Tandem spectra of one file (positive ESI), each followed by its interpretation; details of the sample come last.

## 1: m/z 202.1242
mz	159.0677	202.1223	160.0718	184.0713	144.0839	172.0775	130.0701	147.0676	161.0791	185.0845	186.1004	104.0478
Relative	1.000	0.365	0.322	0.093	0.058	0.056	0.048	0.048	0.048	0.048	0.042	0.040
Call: [M+H]+ of C13H15NO, probably 2-butyl-1H-quinolin-4-one, CCCCc1cc(=O)c2ccccc2[nH]1. Elutes at 2.9 min.
Possible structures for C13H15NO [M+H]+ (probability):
2-butyl-1H-quinolin-4-one, CCCCc1cc(=O)c2ccccc2[nH]1 72%
2-(2-methylpropyl)-1H-quinolin-4-one, CC(C)Cc1cc(=O)c2ccccc2[nH]1 3%
none of these 25%
Annotated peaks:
m/z 202.1223 precursor
m/z 172.0775 C11H10NO+ (C2H6 lost)

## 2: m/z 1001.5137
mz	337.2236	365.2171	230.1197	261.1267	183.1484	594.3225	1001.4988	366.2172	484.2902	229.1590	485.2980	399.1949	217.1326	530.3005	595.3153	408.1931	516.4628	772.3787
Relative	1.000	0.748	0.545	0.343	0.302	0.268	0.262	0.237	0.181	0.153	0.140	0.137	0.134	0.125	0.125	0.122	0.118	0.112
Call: Ion C50H69N10O12+, likely [M+H]+ of C50H68N10O12; structure open. Likely class: Carboxylic acids and derivatives. This scan alone may not settle the call. Elutes at 3.0 min.
Possible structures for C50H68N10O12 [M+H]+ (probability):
CCC(C)C(NC(=O)C1CCCN1C(=O)CNC(=O)C1CCCN1C(=O)C(Cc1ccccc1)NC(=O)C1CCCN1C(=O)C(N)Cc1ccc(O)cc1)C(=O)N1CCCC1C(=O)NC(CC(N)=O)C(=O)O 31%
none of these 69%
Annotated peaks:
m/z 1001.4988 precursor
m/z 229.1590 C16H21O+
m/z 217.1326 C13H17N2O+
m/z 183.1484 C10H19N2O+

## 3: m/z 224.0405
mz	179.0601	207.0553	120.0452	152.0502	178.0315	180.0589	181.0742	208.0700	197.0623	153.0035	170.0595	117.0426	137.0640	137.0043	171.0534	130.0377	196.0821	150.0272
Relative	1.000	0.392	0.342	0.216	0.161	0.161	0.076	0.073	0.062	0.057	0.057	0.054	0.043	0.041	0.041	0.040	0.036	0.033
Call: Best ion formula, uncertain: C10H10NO3S+. Some main peaks are unassigned, so the spectrum may be mixed. Elutes at 3.2 min.

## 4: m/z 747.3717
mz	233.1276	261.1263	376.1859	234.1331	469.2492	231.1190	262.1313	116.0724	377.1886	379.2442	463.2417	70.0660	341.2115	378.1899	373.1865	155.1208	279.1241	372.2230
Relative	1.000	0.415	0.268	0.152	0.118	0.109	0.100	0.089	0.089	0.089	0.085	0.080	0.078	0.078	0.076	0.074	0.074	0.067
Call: Ion C39H51N6O9+, likely [M+H]+ of C39H50N6O9; structure open. This scan alone may not settle the call. Elutes at 3.2 min.
Annotated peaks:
m/z 233.1276 C13H17N2O2+
m/z 116.0724 C5H10NO2+
m/z 70.0660 C4H8N+

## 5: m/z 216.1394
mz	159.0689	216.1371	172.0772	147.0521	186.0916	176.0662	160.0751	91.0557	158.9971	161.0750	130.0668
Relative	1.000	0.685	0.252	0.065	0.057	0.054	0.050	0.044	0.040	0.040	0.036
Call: [M+H]+ of C14H17NO; best candidate, uncertain: Pseudane V, CCCCCc1cc(=O)c2ccccc2[nH]1. Likely class: Quinolines and derivatives. Elutes at 3.3 min.
Possible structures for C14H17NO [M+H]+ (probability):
Pseudane V, CCCCCc1cc(=O)c2ccccc2[nH]1 53%
2-isopentylquinoline-4-one, CC(C)CCc1cc(=O)c2ccccc2[nH]1 10%
none of these 37%
Annotated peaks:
m/z 216.1371 precursor
m/z 186.0916 C12H12NO+ (C2H6 lost)
m/z 172.0772 C11H10NO+ (C3H8 lost)
m/z 91.0557 C7H7+ (C7H11NO lost)

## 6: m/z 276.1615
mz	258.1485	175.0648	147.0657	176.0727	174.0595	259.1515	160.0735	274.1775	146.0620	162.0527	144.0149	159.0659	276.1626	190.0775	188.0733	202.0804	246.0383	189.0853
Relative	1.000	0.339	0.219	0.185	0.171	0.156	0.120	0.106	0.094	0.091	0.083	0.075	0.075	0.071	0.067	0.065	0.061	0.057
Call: Likely calcium adduct ion: CaC15H26NO+. Elutes at 3.4 min.

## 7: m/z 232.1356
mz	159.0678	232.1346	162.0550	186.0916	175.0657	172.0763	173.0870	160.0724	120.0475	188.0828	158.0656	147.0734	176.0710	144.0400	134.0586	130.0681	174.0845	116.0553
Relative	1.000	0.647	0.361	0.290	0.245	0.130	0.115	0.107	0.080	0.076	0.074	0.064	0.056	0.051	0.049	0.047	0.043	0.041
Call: [M+H]+ of C14H17NO2; best candidate, uncertain: 1-hydroxy-2-pentylquinolin-4-one, CCCCCc1cc(=O)c2ccccc2n1O. Elutes at 3.4 min.
Possible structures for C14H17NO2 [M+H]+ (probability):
1-hydroxy-2-pentylquinolin-4-one, CCCCCc1cc(=O)c2ccccc2n1O 57%
none of these 43%
Annotated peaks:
m/z 232.1346 precursor
m/z 186.0916 C12H12NO+ (C2H6O lost)
m/z 172.0763 C11H10NO+ (C3H8O lost)
m/z 162.0550 C9H8NO2+ (C5H10 lost)
m/z 134.0586 C8H8NO+ (C6H10O lost)

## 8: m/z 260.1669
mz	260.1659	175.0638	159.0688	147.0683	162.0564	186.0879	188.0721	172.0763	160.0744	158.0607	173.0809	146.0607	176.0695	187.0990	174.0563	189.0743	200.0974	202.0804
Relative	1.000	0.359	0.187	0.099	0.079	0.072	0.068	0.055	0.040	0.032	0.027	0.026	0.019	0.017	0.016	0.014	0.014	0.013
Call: Likely calcium adduct ion: CaC15H26N+. Elutes at 3.5 min.

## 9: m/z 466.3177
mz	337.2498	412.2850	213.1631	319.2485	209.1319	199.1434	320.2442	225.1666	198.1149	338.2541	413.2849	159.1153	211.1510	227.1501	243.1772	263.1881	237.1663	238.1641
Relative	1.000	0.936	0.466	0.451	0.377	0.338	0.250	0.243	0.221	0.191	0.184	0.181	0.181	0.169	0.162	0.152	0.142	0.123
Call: [M+H]+ of C26H43NO6; best candidate, uncertain: glycocholic acid, CC(CCC(=O)NCC(=O)O)C1CCC2C3C(O)CC4CC(O)CCC4(C)C3CC(O)C12C. Likely class: Steroids and steroid derivatives. Elutes at 3.6 min.
Possible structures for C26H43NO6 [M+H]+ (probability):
glycocholic acid, CC(CCC(=O)NCC(=O)O)C1CCC2C3C(O)CC4CC(O)CCC4(C)C3CC(O)C12C 53%
CC(CCC(=O)NCC(=O)O)C1CCC2C3(O)CCC4CC(O)CCC4(C)C3CC(O)C12C 6%
none of these 41%
Annotated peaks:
m/z 413.2849 C23H41O6+ (C3H3N lost)
m/z 412.2850 C26H38NO3+ (3 H2O lost)
m/z 337.2498 C24H33O+ (C2H11NO5 lost)
m/z 320.2442 C16H34NO5+ (C10H10O lost)
m/z 319.2485 C17H35O5+ (C9H9NO lost)
m/z 238.1641 C10H24NO5+
m/z 237.1663 C18H21+
m/z 213.1631 C16H21+
m/z 209.1319 C16H17+
m/z 159.1153 C12H15+

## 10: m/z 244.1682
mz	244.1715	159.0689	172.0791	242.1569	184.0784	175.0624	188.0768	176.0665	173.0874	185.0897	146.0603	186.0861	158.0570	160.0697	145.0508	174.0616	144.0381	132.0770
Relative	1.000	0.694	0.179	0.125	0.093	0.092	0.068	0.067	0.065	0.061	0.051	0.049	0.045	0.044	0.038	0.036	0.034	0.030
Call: [M+H]+ of C16H21NO, probably HHQ, CCCCCCCc1cc(=O)c2ccccc2[nH]1. Elutes at 3.7 min.
Possible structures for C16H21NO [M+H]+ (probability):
HHQ, CCCCCCCc1cc(=O)c2ccccc2[nH]1 82%
none of these 18%
Annotated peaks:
m/z 244.1715 precursor
m/z 146.0603 C9H8NO+ (piece *c1cc(=O)c2ccccc2[nH]1)

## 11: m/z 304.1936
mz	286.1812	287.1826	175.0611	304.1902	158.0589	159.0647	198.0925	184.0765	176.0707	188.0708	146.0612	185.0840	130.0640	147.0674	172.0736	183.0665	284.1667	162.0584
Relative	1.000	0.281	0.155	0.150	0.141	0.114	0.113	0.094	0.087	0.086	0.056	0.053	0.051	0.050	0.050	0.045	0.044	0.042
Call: Best ion formula, uncertain: C18H26NO3+. Elutes at 4.0 min.
Annotated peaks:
m/z 304.1902 precursor
m/z 286.1812 C18H24NO2+ (H2O lost)
m/z 188.0708 C11H10NO2+ (C7H16O lost)
m/z 176.0707 C10H10NO2+ (C8H16O lost)
m/z 172.0736 C11H10NO+ (C7H16O2 lost)
m/z 158.0589 C10H8NO+ (C8H18O2 lost)
m/z 146.0612 C9H8NO+ (C9H18O2 lost)
m/z 130.0640 C9H8N+ (C9H18O3 lost)

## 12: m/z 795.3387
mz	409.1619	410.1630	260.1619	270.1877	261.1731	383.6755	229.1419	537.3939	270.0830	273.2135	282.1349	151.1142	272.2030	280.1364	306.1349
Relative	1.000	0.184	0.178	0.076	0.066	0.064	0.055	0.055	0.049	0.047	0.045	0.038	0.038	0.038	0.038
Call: Ion C44H52NaO12+, likely [2M+Na]+ of C22H26O6; structure open. This ion alone may not settle the call. Elutes at 4.1 min.

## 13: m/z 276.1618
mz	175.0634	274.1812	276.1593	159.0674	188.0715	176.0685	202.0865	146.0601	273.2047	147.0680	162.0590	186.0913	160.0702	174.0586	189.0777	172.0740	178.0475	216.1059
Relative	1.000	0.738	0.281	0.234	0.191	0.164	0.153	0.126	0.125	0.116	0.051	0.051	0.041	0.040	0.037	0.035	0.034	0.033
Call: Ion C16H22NO3+, likely [M+H]+ of C16H21NO3; structure open. Elutes at 4.2 min.
Possible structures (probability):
2-heptyl-1,3-dihydroxyquinolin-4-one, CCCCCCCc1c(O)c(=O)c2ccccc2n1O as [M+H]+ 14%
1-hydroxy-2-(7-hydroxyheptyl)quinolin-1-ium-4-ol, OCCCCCCCc1cc(O)c2ccccc2[n+]1O as [M+H]+ 11%
3-hydroxy-2-(7-hydroxyheptyl)-1H-quinolin-4-one, OCCCCCCCc1nc2ccccc2c(O)c1O as [M+H]+ (in silico) 11%
none of these 64%
Annotated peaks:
m/z 276.1593 precursor
m/z 202.0865 C12H12NO2+ (C4H10O lost)
m/z 188.0715 C11H10NO2+ (C5H12O lost)
m/z 186.0913 C12H12NO+ (C4H10O2 lost)
m/z 146.0601 C9H8NO+ (C7H14O2 lost)

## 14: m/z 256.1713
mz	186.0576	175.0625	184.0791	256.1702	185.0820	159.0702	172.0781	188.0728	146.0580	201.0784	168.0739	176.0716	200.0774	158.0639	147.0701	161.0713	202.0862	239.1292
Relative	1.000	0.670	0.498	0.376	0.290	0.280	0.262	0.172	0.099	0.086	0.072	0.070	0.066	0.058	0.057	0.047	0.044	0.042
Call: Best ion formula, uncertain: C17H22NO+. This scan alone may not settle the call. Some main peaks are unassigned, so the spectrum may be mixed. Elutes at 4.2 min.

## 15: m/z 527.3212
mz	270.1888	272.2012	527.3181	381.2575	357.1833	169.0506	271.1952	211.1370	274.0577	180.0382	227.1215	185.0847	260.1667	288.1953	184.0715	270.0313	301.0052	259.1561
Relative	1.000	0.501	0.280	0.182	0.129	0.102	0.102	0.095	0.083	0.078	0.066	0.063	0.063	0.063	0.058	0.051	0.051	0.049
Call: Best ion formula, uncertain: C26H48NaO9+. This scan alone may not settle the call. Some main peaks are unassigned, so the spectrum may be mixed. Elutes at 4.4 min.

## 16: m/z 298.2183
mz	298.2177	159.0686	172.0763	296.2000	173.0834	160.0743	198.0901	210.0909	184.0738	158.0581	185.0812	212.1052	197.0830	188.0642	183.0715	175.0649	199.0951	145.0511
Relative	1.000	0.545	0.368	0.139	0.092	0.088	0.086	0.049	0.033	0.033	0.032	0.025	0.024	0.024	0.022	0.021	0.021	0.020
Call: [M+H]+ of C20H27NO; a weak lead is CCCCCCCCC=CCc1cc(=O)c2ccccc2[nH]1 or something close to it. Likely class: Quinolines and derivatives. Elutes at 4.6 min.
Possible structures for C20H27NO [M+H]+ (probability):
CCCCCCCCC=CCc1cc(=O)c2ccccc2[nH]1 51%
2-[(E)-dec-1-enyl]-1-methylquinolin-4-one, CCCCCCCCC=Cc1cc(=O)c2ccccc2n1C 6%
2-octyl-1-prop-1-enylquinolin-4-one, CC=Cn1c(CCCCCCCC)cc(=O)c2ccccc21 4%
none of these 39%
Annotated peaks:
m/z 298.2177 precursor
m/z 212.1052 C14H14NO+ (C6H14 lost)
m/z 198.0901 C13H12NO+ (C7H16 lost)
m/z 184.0738 C12H10NO+ (C8H18 lost)
m/z 172.0763 C11H10NO+ (C9H18 lost)
m/z 158.0581 C10H8NO+ (C10H20 lost)

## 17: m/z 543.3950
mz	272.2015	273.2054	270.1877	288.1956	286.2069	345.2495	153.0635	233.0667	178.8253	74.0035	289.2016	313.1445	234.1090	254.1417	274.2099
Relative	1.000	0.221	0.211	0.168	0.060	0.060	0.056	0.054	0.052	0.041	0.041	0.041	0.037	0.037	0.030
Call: Best ion formula, uncertain: C36H51N2O2+. Elutes at 4.6 min.
Annotated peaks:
m/z 345.2495 C21H33N2O2+ (C15H18 lost)
m/z 288.1956 C18H26NO2+
m/z 272.2015 C18H26NO+
m/z 270.1877 C18H24NO+

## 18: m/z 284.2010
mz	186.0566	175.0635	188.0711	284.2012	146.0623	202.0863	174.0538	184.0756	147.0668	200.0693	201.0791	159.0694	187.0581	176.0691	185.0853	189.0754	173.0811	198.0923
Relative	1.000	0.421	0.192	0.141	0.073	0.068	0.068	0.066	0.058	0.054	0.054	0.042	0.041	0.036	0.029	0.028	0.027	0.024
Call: Likely calcium adduct ion: CaC13H30N3O+. Elutes at 4.8 min.

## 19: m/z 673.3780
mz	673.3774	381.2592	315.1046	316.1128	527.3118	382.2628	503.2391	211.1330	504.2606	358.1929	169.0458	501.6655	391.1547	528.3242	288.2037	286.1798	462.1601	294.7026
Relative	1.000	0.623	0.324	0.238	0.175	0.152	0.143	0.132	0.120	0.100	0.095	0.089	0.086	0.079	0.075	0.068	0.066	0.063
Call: [M+Na]+ of C32H58O13; a weak lead is Rha-Rha-C10-C10, CCCCCCCC(CC(=O)O)OC(=O)CC(CCCCCCC)OC1OC(C)C(O)C(O)C1OC1OC(C)C(O)C(O)C1O or something close to it. Likely class: Fatty Acyls. Elutes at 4.8 min.
Possible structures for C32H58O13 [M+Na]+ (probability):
Rha-Rha-C10-C10, CCCCCCCC(CC(=O)O)OC(=O)CC(CCCCCCC)OC1OC(C)C(O)C(O)C1OC1OC(C)C(O)C(O)C1O 61%
CCCCCCCC(CC(=O)O)OC(=O)CC(CCCCCCC)OC1OC(C)C(O)C(OC2OC(C)C(O)C(O)C2O)C1O 6%
CCCCCCCC(CC(=O)O)OC(=O)CC(CCCCCCC)OC1(OC2OC(C)C(O)C(O)C2O)COC(C)C(O)C1O 5%
CCCCCC(C)C(CC(=O)O)OC(=O)CC(OC1OC(C)C(O)C(O)C1OC1OC(C)C(O)C(O)C1O)C(C)CCCCC 4%
none of these 24%
Annotated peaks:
m/z 673.3774 precursor
m/z 527.3118 C24H47O12+ (C8H11NaO lost)
m/z 391.1547 C15H28NaO10+
m/z 211.1330 C12H19O3+
m/z 169.0458 C6H10NaO4+

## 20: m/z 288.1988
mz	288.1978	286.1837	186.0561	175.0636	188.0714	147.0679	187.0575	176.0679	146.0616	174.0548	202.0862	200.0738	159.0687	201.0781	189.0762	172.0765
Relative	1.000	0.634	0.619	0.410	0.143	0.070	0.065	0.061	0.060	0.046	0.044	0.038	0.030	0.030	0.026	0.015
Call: Likely calcium adduct ion: CaC17H30N+. Elutes at 4.9 min.

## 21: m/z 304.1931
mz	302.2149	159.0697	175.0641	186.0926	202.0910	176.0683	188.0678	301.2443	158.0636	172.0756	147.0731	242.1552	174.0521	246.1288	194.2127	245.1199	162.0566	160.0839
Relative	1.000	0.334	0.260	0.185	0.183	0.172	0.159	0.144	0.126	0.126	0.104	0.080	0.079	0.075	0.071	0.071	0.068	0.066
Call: The ion is C18H26NO3+. Some main peaks are unassigned, so the spectrum may be mixed. Elutes at 4.9 min.

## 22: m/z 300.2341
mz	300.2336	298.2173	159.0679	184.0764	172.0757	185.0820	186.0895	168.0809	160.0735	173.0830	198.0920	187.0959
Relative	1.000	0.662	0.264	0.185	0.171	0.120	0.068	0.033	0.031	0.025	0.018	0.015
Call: The ion is C20H30NO+. Elutes at 5.1 min.

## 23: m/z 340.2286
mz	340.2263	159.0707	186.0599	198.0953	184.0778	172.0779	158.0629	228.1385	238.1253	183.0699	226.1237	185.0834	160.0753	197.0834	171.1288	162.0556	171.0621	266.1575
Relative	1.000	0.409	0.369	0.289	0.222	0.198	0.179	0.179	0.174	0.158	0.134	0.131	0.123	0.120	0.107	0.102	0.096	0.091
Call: Best ion formula, uncertain: C22H30NO2+. Elutes at 5.1 min.

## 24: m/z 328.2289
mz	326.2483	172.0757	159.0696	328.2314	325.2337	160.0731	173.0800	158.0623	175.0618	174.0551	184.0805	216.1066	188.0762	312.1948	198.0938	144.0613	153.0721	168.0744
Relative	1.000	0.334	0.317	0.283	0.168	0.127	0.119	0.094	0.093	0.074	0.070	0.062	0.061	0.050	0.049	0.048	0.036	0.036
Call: Ion C21H30NO2+, likely [M+H]+ of C21H29NO2; structure open. Some main peaks are unassigned, so the spectrum may be mixed. Elutes at 5.1 min.

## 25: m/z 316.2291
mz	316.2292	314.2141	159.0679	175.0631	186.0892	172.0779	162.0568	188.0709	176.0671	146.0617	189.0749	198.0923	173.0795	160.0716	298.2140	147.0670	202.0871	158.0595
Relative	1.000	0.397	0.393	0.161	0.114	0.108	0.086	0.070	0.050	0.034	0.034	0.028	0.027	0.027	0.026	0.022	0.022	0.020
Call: Ion C20H30NO2+, likely [M+H]+ of C20H29NO2; structure open. Likely class: Quinolines and derivatives. Elutes at 5.1 min.
Possible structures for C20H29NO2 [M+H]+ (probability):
1-hydroxy-2-undecylquinolin-4-one, CCCCCCCCCCCc1cc(=O)c2ccccc2n1O 46%
3-hydroxy-2-undecyl-1H-quinolin-4-one, CCCCCCCCCCCc1[nH]c2ccccc2c(=O)c1O 6%
2-decyl-1-hydroxy-3-methylquinolin-4-one, CCCCCCCCCCc1c(C)c(=O)c2ccccc2n1O 4%
none of these 44%
Annotated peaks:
m/z 316.2292 precursor
m/z 298.2140 C20H28NO+ (H2O lost)
m/z 202.0871 C12H12NO2+ (C8H18 lost)
m/z 188.0709 C11H10NO2+ (C9H20 lost)
m/z 186.0892 C12H12NO+ (C8H18O lost)
m/z 162.0568 C9H8NO2+ (C11H22 lost)
m/z 158.0595 C10H8NO+ (C10H22O lost)
m/z 146.0617 C9H8NO+ (C11H22O lost)

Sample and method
Organism: Pseudomonas aeruginosa
Mass spectrometer: microTOF LC
Study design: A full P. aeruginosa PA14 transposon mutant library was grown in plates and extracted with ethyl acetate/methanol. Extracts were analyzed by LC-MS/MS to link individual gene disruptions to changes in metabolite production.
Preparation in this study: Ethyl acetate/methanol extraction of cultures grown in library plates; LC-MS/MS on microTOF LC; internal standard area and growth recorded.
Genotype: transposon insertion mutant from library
Strain: PA14
Extract: ethyl acetate/methanol
Data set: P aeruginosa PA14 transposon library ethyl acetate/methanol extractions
